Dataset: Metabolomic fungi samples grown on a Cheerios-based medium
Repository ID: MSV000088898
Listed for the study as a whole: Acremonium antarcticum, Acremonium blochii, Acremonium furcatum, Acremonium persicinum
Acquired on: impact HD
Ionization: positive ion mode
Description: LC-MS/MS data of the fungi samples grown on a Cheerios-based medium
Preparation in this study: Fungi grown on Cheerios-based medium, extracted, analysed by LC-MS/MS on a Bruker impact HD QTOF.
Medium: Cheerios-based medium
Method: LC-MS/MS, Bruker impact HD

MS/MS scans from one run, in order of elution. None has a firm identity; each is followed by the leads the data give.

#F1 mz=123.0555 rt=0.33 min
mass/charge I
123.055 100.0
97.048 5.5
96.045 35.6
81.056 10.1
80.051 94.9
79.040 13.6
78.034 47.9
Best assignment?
Ion formula probably C6H7N2O+. This spectrum alone may not be enough to confirm it.

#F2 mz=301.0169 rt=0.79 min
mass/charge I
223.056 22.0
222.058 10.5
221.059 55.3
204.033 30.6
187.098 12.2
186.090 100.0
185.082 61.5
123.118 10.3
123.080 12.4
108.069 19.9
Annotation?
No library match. No formula scored well. Mass differences fit SO3 to 221.059.

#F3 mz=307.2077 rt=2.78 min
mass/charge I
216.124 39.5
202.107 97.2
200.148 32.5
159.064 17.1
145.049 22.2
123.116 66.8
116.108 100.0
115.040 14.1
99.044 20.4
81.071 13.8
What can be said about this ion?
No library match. No formula scored well. By mass alone: 116.108 C6H14NO+, 81.071 C6H9+.

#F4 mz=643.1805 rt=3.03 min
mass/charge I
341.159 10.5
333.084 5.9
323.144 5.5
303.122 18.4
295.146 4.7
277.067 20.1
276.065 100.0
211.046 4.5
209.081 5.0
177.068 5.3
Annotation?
Ion formula probably C34H28N4NaO8+. Another ion of the same compound would help confirm this.
Assigned peaks: 276.065 C15H11NNaO3+

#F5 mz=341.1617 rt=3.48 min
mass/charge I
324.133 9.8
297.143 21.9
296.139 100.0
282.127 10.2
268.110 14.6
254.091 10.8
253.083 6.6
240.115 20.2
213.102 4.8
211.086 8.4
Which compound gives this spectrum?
Tentatively aurantiomide C, CC(C)C=C1NC(=O)C(CCC(N)=O)n2c1nc1ccccc1c2=O (C18H20N4O3, [M+H]+). Class: Diazanaphthalenes.
Assigned peaks: 296.139 C17H18N3O2+ (loss of CH3NO); 268.110 C15H14N3O2+ (loss of C3H7NO); 240.115 C14H14N3O+ (loss of C4H7NO2); 213.102 C13H13N2O+ (loss of C5H8N2O2); 211.086 C13H11N2O+ (loss of C5H10N2O2)
Structure candidates for C18H20N4O3 [M+H]+, most likely first: aurantiomide C, CC(C)C=C1NC(=O)C(CCC(N)=O)n2c1nc1ccccc1c2=O 0.55; other 0.45

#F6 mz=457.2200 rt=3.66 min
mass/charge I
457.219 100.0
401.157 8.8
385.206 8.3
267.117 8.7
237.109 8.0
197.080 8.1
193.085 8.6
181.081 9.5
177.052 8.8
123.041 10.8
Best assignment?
Ion formula probably C24H34NaO7+.
Assigned peaks: 457.219 C24H34NaO7+ precursor; 401.157 C20H26NaO7+ (loss of C4H8); 193.085 C9H14NaO3+; 177.052 C8H10NaO3+

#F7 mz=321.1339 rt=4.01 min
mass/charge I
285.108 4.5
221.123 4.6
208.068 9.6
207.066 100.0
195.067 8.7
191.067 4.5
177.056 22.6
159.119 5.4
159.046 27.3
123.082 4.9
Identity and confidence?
Ion formula probably C17H21O6+. Another ion of the same compound would help confirm this.
Assigned peaks: 207.066 C11H11O4+ (loss of C6H10O2)

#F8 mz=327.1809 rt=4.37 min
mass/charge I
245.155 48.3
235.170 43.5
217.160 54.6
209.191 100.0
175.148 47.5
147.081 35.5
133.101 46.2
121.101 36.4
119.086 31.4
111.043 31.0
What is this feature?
Ion C17H27O6+, likely [M+H]+ of C17H26O6; structure open.
Assigned peaks: 245.155 C16H21O2+ (loss of CH6O4); 235.170 C15H23O2+ (loss of C2H4O4); 217.160 C15H21O+ (loss of C2H6O5); 209.191 C14H25O+ (loss of C3H2O5); 175.148 C13H19+ (loss of C4H8O6); 147.081 C10H11O+ (loss of C7H16O5); 133.101 C10H13+ (loss of C7H14O6); 121.101 C9H13+; 119.086 C9H11+; 111.043 C6H7O2+
Structure candidates for C17H26O6 [M+H]+, most likely first: 2-(1-carboxyundec-10-enyl)-5-oxooxolane-2-carboxylic acid, C=CCCCCCCCCC(C(=O)O)C1(C(=O)O)CCC(=O)O1 0.29; CCCCCCC1C=CC(C(C)C(=O)O)C(C(=O)O)C1C(=O)O 0.04; CCCCCCC1C=CC(CCC(=O)O)C(C(=O)O)C1C(=O)O 0.03; other 0.64

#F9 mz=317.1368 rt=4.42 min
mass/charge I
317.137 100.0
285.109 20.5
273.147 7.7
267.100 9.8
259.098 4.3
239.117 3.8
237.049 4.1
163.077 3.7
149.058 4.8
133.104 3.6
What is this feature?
Ion C16H22NaO5+, likely [M+Na]+ of C16H22O5; structure open.

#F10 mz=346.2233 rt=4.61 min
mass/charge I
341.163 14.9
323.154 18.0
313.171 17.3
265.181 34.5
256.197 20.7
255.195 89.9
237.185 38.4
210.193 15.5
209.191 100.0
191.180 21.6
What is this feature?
[M+NH4]+ of C17H28O6; probably CCCCCCCCCCC(C(=O)O)C1(C(=O)O)CCC(=O)O1 or a near isomer.
Assigned peaks: 265.181 C16H25O3+ (loss of CH7NO3); 255.195 C15H27O3+ (loss of C2H5NO3); 237.185 C15H25O2+ (loss of C2H7NO4); 209.191 C14H25O+ (loss of C3H7NO5); 191.180 C14H23+ (loss of C3H9NO6)
Structure candidates for C17H28O6 [M+NH4]+, most likely first: CCCCCCCCCCC(C(=O)O)C1(C(=O)O)CCC(=O)O1 0.43; other 0.57

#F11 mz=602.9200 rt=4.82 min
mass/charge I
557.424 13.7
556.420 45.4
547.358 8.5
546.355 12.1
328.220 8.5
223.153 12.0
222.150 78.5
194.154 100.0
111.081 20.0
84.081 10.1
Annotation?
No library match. No formula scored well. By mass alone: 111.081 C7H11O+, 84.081 C5H10N+.

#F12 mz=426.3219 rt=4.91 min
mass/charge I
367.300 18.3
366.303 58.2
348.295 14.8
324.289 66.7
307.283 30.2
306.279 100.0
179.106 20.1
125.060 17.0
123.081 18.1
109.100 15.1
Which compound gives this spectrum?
Ion formula C24H44NO5+; adduct and structure open.

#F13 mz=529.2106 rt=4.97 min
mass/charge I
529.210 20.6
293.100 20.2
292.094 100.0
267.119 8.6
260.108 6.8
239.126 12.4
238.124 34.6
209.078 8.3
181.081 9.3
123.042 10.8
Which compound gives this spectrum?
Ion formula probably C32H30N2NaO4+.

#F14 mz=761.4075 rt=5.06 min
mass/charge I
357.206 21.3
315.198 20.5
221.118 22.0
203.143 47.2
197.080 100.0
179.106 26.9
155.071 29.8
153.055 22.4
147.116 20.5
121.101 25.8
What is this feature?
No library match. No formula scored well. By mass alone: 121.101 C9H13+.

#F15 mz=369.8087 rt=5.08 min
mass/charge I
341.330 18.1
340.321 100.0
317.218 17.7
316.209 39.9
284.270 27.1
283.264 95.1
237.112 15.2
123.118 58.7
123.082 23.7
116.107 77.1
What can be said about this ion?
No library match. No formula scored well. By mass alone: 123.118 C9H15+.

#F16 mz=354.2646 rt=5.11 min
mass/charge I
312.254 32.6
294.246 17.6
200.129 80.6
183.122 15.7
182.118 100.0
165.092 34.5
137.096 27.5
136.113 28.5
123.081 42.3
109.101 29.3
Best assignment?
Ion C20H36NO4+, likely [M+H]+ of C20H35NO4; structure open.
Assigned peaks: 312.254 C18H34NO3+ (loss of C2H2O); 200.129 C10H18NO3+ (loss of C10H18O); 182.118 C10H16NO2+ (loss of C10H20O2); 165.092 C10H13O2+ (loss of C10H23NO2); 137.096 C9H13O+; 136.113 C9H14N+; 123.081 C8H11O+; 109.101 C8H13+

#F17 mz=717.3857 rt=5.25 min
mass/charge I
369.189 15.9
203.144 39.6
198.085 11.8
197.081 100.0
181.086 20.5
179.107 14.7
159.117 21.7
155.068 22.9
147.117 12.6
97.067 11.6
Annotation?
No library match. No formula scored well. By mass alone: 159.117 C12H15+, 147.117 C11H15+.

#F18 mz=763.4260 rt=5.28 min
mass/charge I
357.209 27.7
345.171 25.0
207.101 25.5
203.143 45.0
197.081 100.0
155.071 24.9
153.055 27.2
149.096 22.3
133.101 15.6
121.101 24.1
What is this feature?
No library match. No formula scored well. By mass alone: 155.071 C8H11O3+, 133.101 C10H13+, 121.101 C9H13+.

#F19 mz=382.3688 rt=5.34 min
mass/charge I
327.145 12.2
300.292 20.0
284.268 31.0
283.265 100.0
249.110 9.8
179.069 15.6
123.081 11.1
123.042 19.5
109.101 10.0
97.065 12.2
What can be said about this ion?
Ion formula probably C24H48NO2+.
Assigned peaks: 300.292 C18H38NO2+ (loss of C6H10); 283.265 C18H35O2+ (loss of C6H13N); 123.081 C8H11O+; 109.101 C8H13+; 97.065 C6H9O+

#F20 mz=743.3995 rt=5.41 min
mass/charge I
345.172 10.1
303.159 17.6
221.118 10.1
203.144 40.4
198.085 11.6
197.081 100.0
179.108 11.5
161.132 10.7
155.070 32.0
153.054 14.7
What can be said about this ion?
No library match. No formula scored well.

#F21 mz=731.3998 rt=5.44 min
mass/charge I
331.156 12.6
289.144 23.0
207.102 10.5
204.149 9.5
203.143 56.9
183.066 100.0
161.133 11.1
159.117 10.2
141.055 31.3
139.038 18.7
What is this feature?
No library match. No formula scored well. By mass alone: 161.133 C12H17+, 159.117 C12H15+.

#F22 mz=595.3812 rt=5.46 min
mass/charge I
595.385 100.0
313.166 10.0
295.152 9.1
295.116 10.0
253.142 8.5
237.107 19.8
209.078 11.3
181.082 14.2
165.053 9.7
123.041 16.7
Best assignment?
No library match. No formula scored well.

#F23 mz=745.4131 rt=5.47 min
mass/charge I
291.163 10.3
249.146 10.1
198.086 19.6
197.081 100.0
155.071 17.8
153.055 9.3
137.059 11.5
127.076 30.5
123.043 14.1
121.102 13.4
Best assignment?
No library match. No formula scored well. By mass alone: 155.071 C8H11O3+, 127.076 C7H11O2+, 121.102 C9H13+.

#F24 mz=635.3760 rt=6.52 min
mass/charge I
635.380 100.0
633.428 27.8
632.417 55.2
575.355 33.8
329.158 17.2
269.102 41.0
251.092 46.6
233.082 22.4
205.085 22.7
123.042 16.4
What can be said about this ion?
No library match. No formula scored well. Mass differences fit C2H4O2 to 575.355.

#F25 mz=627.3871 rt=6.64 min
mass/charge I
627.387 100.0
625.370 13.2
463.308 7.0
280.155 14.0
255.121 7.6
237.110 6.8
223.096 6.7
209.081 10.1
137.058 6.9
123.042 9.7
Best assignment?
Ion formula probably C35H56NaO8+.
Assigned peaks: 627.387 C35H56NaO8+ precursor; 463.308 C27H43O6+ (loss of C8H13NaO2)

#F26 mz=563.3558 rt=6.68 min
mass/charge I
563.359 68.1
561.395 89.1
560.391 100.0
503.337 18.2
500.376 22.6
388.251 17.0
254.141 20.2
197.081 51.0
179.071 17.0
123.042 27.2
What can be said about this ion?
Ion formula probably C30H52NaO8+. Much of the strong signal is not assigned to this ion.

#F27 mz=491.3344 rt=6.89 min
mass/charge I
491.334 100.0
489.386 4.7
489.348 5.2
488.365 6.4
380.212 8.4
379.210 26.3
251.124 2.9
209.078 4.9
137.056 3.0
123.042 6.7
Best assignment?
Ion formula probably C27H48NaO6+.
